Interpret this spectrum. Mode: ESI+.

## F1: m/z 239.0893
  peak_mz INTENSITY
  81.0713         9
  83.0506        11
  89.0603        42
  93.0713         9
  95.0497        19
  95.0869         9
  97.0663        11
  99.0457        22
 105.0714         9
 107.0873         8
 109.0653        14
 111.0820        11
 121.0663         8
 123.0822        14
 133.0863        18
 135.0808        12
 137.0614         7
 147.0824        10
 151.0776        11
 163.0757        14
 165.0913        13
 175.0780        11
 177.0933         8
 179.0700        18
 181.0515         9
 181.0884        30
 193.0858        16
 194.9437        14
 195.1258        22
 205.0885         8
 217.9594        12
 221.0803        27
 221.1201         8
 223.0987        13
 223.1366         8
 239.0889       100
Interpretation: Ion formula probably C10H16NaO5+. This scan alone may not settle the call. Elutes at 1.4 min.

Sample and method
Listed for the study as a whole: Homo sapiens, environmental samples
Mass spectrometer: Orbitrap (Q-Exactive)
Preparation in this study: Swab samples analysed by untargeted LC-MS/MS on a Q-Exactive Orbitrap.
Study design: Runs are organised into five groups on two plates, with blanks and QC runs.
Sample metadata: material: swab
